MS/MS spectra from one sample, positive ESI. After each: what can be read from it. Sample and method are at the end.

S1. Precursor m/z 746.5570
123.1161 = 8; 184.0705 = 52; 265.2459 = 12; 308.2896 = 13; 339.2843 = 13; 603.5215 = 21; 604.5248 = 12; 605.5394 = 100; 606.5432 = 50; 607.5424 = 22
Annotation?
Mass differences fit C2H8NO4P to 605.5394. RT 157 s.

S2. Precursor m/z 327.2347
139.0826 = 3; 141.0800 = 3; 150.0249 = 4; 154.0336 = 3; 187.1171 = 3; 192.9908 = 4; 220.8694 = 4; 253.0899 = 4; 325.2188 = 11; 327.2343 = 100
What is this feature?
Unassigned. RT 154 s.

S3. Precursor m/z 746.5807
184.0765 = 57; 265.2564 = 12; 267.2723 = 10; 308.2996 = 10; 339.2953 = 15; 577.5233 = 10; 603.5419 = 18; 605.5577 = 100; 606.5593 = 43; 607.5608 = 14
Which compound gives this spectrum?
Mass differences fit C2H8NO4P to 605.5577. RT 155 s.

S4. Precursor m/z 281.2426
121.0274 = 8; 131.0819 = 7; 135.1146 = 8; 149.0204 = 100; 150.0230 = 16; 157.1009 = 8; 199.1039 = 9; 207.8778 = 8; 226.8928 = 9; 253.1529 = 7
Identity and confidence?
Not annotated. RT 159 s.

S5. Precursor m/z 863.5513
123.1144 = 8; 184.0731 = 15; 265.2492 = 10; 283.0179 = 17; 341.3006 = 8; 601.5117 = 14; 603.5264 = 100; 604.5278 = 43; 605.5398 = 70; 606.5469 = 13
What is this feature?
No annotation. RT 139 s.

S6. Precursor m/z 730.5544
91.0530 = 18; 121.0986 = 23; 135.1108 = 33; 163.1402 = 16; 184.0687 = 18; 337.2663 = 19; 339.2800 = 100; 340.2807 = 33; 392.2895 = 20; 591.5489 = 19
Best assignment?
Unknown. RT 140 s.

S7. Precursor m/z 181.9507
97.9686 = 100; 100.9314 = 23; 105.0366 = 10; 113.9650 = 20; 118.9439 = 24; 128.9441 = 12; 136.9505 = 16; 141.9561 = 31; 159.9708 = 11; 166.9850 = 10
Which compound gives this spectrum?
Reads as inorganic or metal-containing ion. RT 38 s.

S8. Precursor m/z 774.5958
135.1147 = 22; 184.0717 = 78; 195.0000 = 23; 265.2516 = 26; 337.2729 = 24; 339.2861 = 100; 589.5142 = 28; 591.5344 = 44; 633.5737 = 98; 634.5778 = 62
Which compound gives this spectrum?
Tentative composition C43H85NO8P+. RT 144 s.
Peak formulas, by exact mass: 634.5778 = C40H76NO4+ loss of C3H9O4P; 591.5344 = C38H71O4+ loss of C5H14NO4P; 589.5142 = C38H69O4+ loss of C5H16NO4P; 339.2861 = C21H39O3+; 337.2729 = C21H37O3+; 265.2516 = C18H33O+; 184.0717 = C5H15NO4P+

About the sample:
Instrument: maXis
Sample metadata: run type: blank; method: aqueous extract, maXis
Dataset: Human dataset
